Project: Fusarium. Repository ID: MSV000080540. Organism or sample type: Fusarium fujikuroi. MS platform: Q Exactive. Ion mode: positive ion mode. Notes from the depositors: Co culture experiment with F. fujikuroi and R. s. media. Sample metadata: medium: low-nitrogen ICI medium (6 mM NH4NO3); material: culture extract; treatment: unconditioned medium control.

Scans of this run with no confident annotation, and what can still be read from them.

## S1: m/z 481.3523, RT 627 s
strong (>30%): 121.0654 [C8H9O+] 319.2428 337.2530 339.2900 [C21H39O3+] 355.2633 427.3208 [C28H43O3+ (3 H2O lost)] 428.3237
medium (5-30%): 73.0658 [C4H9O+] 81.0708 [C6H9+] 95.0864 [C7H11+] 101.0604 [C5H9O2+] 105.0706 [C8H9+] 127.0759 [C7H11O2+] 209.1330 [C16H17+] 213.1640 [C16H21+] 227.0838 227.1430 [C16H19O+] 245.1538 [C16H21O2+] 338.2560 340.2933 356.2657 445.3305 [C28H45O4+ (2 H2O lost)]
Assignment: Ion C28H49O6+, likely [M+H]+ of C28H48O6; structure open. Likely class: Steroids and steroid derivatives. Confidence 0.97.
Possible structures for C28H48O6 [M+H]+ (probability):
CC(O)C(C)OC(=O)CCC(C)C1CCC2C3C(O)CC4CC(O)CCC4(C)C3CC(O)C12C (0.07)
CCC(CO)OC(=O)CCC(C)C1CCC2C3C(O)CC4CC(O)CCC4(C)C3CC(O)C12C (0.07)
CCOCCOC(=O)CCC(C)C1CCC2C3C(O)CC4CC(O)CCC4(C)C3CC(O)C12C (0.03)
not listed (0.83)

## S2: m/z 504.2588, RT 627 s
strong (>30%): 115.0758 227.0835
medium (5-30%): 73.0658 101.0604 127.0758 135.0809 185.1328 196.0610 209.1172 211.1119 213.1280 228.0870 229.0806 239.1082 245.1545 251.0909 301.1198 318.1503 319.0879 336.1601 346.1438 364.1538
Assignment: Ion C27H38NO8+, likely [M+H]+ of C27H37NO8; structure open.

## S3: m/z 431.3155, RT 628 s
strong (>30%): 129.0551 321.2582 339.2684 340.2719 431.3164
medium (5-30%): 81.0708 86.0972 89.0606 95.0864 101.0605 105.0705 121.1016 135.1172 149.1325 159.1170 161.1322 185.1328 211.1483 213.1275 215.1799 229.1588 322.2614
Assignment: Small ions: 161.1322 C12H17+, 159.1170 C12H15+, 149.1325 C11H17+, 135.1172 C10H15+, 121.1016 C9H13+, 105.0705 C8H9+, 101.0605 C5H9O2+, 95.0864 C7H11+, 89.0606 C4H9O2+, 86.0972 C5H12N+, 81.0708 C6H9+. Commonly read as 89.0606 (polyethylene glycol unit), 86.0972 (leucine or isoleucine immonium), though other structures fit.

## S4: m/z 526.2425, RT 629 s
strong (>30%): 227.0835 526.2414 [C27H37NNaO8+ (precursor)]
medium (5-30%): 81.0706 [C6H9+] 93.0706 [C7H9+] 95.0863 [C7H11+] 101.0603 [C5H9O2+] 105.0705 [C8H9+] 115.0757 [C6H11O2+] 121.0651 [C8H9O+] 135.0810 [C9H11O+] 167.0260 173.0963 [C12H13O+] 175.1237 229.0796 257.2265 [C19H29+] 308.1108 [C13H19NNaO6+] 337.2521 355.2639 356.2666 385.2736 [C25H37O3+] 412.1710 412.2853
Assignment: Ion C27H37NNaO8+, likely [M+Na]+ of C27H37NO8; structure open. Another ion of the same compound would help confirm this. Confidence 0.79.

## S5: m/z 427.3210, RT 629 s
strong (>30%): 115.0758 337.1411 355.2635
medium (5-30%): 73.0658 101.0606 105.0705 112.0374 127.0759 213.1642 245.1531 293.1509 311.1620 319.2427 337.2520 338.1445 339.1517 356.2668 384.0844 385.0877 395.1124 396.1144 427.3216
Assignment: Ion formula C28H43O3+; adduct and structure open. A better scan would help confirm this. Much of the strong signal is not assigned to this ion.

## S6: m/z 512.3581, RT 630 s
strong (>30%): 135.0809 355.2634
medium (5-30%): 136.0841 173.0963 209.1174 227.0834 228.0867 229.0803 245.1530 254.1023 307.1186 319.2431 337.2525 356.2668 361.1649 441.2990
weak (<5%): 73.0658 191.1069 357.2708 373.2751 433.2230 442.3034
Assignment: Ion formula C28H50NO7+; adduct and structure open. A better scan would help confirm this.

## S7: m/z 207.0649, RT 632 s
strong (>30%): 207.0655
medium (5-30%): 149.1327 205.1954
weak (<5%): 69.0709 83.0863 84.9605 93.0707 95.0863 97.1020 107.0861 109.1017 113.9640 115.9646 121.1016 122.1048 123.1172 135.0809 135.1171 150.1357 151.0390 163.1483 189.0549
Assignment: Mass differences fit H2O to 189.0549. Small ions: 107.0861 C8H11+, 95.0863 C7H11+, 93.0707 C7H9+, 83.0863 C6H11+, 69.0709 C5H9+.

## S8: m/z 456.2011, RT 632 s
strong (>30%): 55.0190 170.0452 [C7H8NO4+] 175.1233 176.1268 185.1329 [C14H17+] 211.1123 [C15H15O+] 213.1279 [C15H17O+] 237.1276 [C17H17O+] 239.1066 [C16H15O2+] 253.1221 [C17H17O2+] 265.1221 [C18H17O2+] 281.1169 [C18H17O3+] 293.1166 [C19H17O3+] 313.1439 [C19H21O4+] 318.1490 [C21H20NO2+] 336.1597 [C21H22NO3+] 346.1439 [C22H20NO3+] 364.1541 [C22H22NO4+ (C3H8O3 lost)] 378.1698 [C23H24NO4+ (C2H6O3 lost)] 396.1798 [C23H26NO5+ (C2H4O2 lost)] 424.1752 [C24H26NO6+ (CH4O lost)] 456.2006 [C25H30NO7+ (precursor)]
Assignment: Ion formula probably C25H30NO7+. Another ion of the same compound would help confirm this. Confidence 0.84.

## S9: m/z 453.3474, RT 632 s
strong (>30%): 175.1233 [C11H15N2+]
medium (5-30%): 67.0553 [C5H7+] 81.0708 [C6H9+] 95.0863 [C7H11+] 109.1018 [C8H13+] 123.1174 [C9H15+] 137.1329 [C10H17+] 176.1269 279.2319 [C18H31O2+] 311.2584
weak (<5%): 83.0863 97.1018 105.0707 121.1017 135.0807 [C9H11O+] 135.1174 149.1329 151.1488 173.1329 [C13H17+] 209.1533 229.0803 313.2733
Assignment: Ion formula probably C29H45N2O2+. Confidence 0.82.

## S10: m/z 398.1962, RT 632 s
strong (>30%): 185.1329 [C14H17+] 213.1276 [C15H17O+] 241.1225 [C16H17O2+] 297.0400 320.1649 [C21H22NO2+ (C2H6O3 lost)] 338.1754 [C21H24NO3+ (C2H4O2 lost)] 348.1600 [C22H22NO3+ (CH6O2 lost)] 366.1701 [C22H24NO4+ (CH4O lost)] 380.1860 [C23H26NO4+ (H2O lost)] 398.1962 [C23H28NO5+ (precursor)]
medium (5-30%): 211.1123 [C15H15O+] 237.1279 [C17H17O+] 239.1070 [C16H15O2+] 249.1272 [C18H17O+] 253.1223 [C17H17O2+] 265.1226 [C18H17O2+] 277.1588 [C20H21O+] 290.1539 [C20H20NO+] 305.1539 [C21H21O2+ (C2H7NO3 lost)] 318.1495 [C21H20NO2+ (C2H8O3 lost)] 321.1756 367.1739
Assignment: Ion C23H28NO5+, likely [M+H]+ of C23H27NO5; structure open. Confidence 0.80.

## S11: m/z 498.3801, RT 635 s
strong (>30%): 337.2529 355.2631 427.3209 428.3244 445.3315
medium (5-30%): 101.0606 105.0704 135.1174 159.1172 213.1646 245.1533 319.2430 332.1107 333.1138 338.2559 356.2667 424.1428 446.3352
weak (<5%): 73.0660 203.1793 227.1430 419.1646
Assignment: [M+NH4]+ of C28H48O6; probably CCC(O)COC(=O)CCC(C)C1CCC2C3C(O)CC4CC(O)CCC4(C)C3CC(O)C12C or a near isomer.

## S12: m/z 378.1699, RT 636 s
strong (>30%): 318.1492 [C21H20NO2+ (C2H4O2 lost)] 320.1650 [C21H22NO2+ (C2H2O2 lost)] 346.1440 [C22H20NO3+ (CH4O lost)] 348.1599 [C22H22NO3+ (CH2O lost)] 376.2590 378.1662
medium (5-30%): 101.0603 [C5H9O2+] 105.0705 [C8H9+] 115.0758 [C6H11O2+] 135.0811 [C9H11O+] 263.1070 [C18H15O2+] 265.1213 275.1434 [C20H19O+] 277.1585 [C20H21O+] 290.1540 [C20H20NO+ (C3H4O3 lost)] 300.1386 [C21H18NO+ (C2H6O3 lost)] 302.1539 [C21H20NO+ (C2H4O3 lost)] 305.1547 [C21H21O2+ (C2H3NO2 lost)] 319.1578 [C21H21NO2+•] 328.1331 [C22H18NO2+ (CH6O2 lost)] 333.1362 [C21H19NO3+•] 347.1515
Assignment: Ion formula probably C23H24NO4+. Confidence 0.65.

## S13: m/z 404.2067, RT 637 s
strong (>30%): 213.1277 [C15H17O+] 241.1222 [C16H17O2+] 255.1380 [C17H19O2+] 283.1330 [C18H19O3+]
medium (5-30%): 90.0558 [C3H8NO2+] 101.0604 [C5H9O2+] 105.0706 [C8H9+] 133.1017 [C10H13+] 151.0756 [C9H11O2+] 185.1324 [C14H17+] 202.0994 209.1328 [C16H17+] 227.1430 [C16H19O+] 237.1274 [C17H17O+] 240.1145 256.1414 265.1224 273.1482 [C17H21O3+] 284.1363 301.1434 [C18H21O4+] 315.1592 [C19H23O4+ (C3H7NO2 lost)] 335.2375
Assignment: Ion C22H30NO6+, likely [M+H]+ of C22H29NO6; structure open. Confidence 0.87.

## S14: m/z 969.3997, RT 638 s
strong (>30%): 332.1106 [C15H19NNaO6+] 496.1941 497.1980
medium (5-30%): 333.1140 335.1250 418.1614 436.1754 489.2019
weak (<5%): 267.1355 352.1522 468.1993 503.3322 544.3596
Assignment: Ion formula probably C50H62N2NaO16+. Confidence 0.85.

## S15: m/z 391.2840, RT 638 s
strong (>30%): 149.0235 [C8H5O3+] 309.2578 [C23H33+ (CH6O4 lost)] 355.2631 [C24H35O2+ (2 H2O lost)] 376.2594
medium (5-30%): 57.0710 [C4H9+] 71.0865 [C5H11+] 145.1014 [C11H13+] 149.1327 [C11H17+] 150.0269 167.0340 [C8H7O4+] 215.1797 [C16H23+] 245.1533 [C16H21O2+] 310.2611 319.2420 [C24H31+ (H8O4 lost)] 337.2527 [C24H33O+ (3 H2O lost)] 338.2560 356.2664 373.2734 [C24H37O3+ (H2O lost)]
weak (<5%): 147.1171 [C11H15+] 201.1643 [C15H21+] 213.1639 [C16H21+] 327.2676 [C23H35O+ (CH2O2 + H2O lost)]
Assignment: [M+H]+ of C24H38O4; probably 12-Ketolithocholic acid, CC(CCC(=O)O)C1CCC2C3CCC4CC(O)CCC4(C)C3CC(=O)C12C or a near isomer. Confidence 0.73.
Possible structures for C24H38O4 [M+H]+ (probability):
12-Ketolithocholic acid, CC(CCC(=O)O)C1CCC2C3CCC4CC(O)CCC4(C)C3CC(=O)C12C (0.14)
3beta-Hydroxy-11-oxo-5beta-cholan-24-oic Acid, CC(CCC(=O)O)C1CCC2C3CCC4CC(O)CCC4(C)C3C(=O)CC12C (0.12)
3alpha,7beta-Dihydroxy-5beta-chol-22-en-24-oic Acid, CC(C=CC(=O)O)C1CCC2C3C(O)CC4CC(O)CCC4(C)C3CCC12C (0.06)
7beta-Hydroxy-12-oxo-5beta-cholan-24-oic Acid, CC(CCC(=O)O)C1CCC2C3C(O)CC4CCCCC4(C)C3CC(=O)C12C (0.05)
not listed (0.63)

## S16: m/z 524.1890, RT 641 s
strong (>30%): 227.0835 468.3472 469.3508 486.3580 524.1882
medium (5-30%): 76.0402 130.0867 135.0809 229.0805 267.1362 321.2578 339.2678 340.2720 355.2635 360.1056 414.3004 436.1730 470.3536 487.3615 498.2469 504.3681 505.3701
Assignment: Ion formula probably C26H31NNaO9+. Another ion of the same compound would help confirm this. Much of the strong signal is not assigned to this ion.

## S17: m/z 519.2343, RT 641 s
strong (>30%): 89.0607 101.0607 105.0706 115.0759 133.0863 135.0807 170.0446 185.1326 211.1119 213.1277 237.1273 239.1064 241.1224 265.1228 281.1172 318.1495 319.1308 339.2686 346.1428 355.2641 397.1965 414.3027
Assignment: Small ions: 115.0759 C6H11O2+, 105.0706 C8H9+, 101.0607 C5H9O2+, 89.0607 C4H9O2+. Commonly read as 89.0607 (polyethylene glycol unit), though other structures fit.

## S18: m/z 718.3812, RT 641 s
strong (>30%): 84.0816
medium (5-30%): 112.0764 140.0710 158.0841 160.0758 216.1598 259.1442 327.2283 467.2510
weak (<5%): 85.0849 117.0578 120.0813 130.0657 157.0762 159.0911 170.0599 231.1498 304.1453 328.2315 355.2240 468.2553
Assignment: Small ions: 112.0764 C6H10NO+, 84.0816 C5H10N+. Commonly read as 84.0816 (lysine or pipecolate immonium), though other structures fit.

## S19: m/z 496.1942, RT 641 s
strong (>30%): 332.1102 [C15H19NNaO6+] 355.2631 496.1937 [C25H31NNaO8+ (precursor)]
medium (5-30%): 101.0605 [C5H9O2+] 105.0703 [C8H9+] 135.0810 [C9H11O+] 154.0476 [C5H9NNaO3+] 227.0830 245.1535 267.1358 [C16H20NaO2+] 333.1137 335.1257 [C19H20NaO4+] 337.2531 352.1509 356.2667 401.1345 418.1620 [C23H25NNaO5+ (C2H6O3 lost)] 427.3187 436.1735 [C23H27NNaO6+ (C2H4O2 lost)] 437.1761 450.1881 [C24H29NNaO6+ (CH2O2 lost)]
weak (<5%): 419.1659
Assignment: Ion C25H31NNaO8+, likely [M+Na]+ of C25H31NO8; structure open. A better scan would help confirm this. Confidence 0.90.

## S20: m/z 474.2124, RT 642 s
strong (>30%): 100.1128 [C6H14N+] 185.1329 [C14H17+] 213.1277 [C15H17O+] 265.1224 [C18H17O2+] 318.1491 [C18H22O5+•] 319.1300 376.2594
medium (5-30%): 157.1013 [C12H13+] 183.1171 [C14H15+] 185.0972 [C13H13O+] 211.1121 [C15H15O+] 237.1276 [C17H17O+] 239.1068 [C16H15O2+] 241.1223 [C16H17O2+] 253.1221 [C17H17O2+] 263.1068 [C18H15O2+] 281.1167 [C18H17O3+] 283.1335 [C18H19O3+] 311.1276 [C19H19O4+] 336.1597 [C21H22NO3+] 346.1440 [C22H20NO3+] 364.1543 [C22H22NO4+]
Assignment: Ion formula probably C25H32NO8+. Confidence 0.59.

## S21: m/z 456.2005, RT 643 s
strong (>30%): 117.0550 [C5H9O3+] 227.0835 229.0804
medium (5-30%): 57.0346 [C3H5O+] 118.0584 135.0809 [C9H11O+] 173.0963 [C12H13O+] 185.1330 [C14H17+] 211.1115 [C15H15O+] 213.1277 [C15H17O+] 228.0866 237.1274 [C17H17O+] 239.1068 [C16H15O2+] 253.1220 [C17H17O2+] 263.1068 [C18H15O2+] 265.1225 [C18H17O2+] 281.1174 [C18H17O3+] 318.1490 [C21H20NO2+] 336.1595 [C21H22NO3+] 346.1435 [C22H20NO3+]
weak (<5%): 243.1380 [C16H19O2+] 313.1436 [C19H21O4+]
Assignment: Ion C25H30NO7+, likely [M+H]+ of C25H29NO7; structure open. A better scan would help confirm this. Confidence 0.74.

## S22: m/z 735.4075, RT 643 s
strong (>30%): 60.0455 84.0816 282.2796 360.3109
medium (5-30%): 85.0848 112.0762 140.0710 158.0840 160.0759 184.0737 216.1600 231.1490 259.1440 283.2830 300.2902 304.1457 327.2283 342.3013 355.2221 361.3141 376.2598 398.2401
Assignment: Small ions: 84.0816 C5H10N+, 60.0455 C2H6NO+. Commonly read as 84.0816 (lysine or pipecolate immonium), though other structures fit.
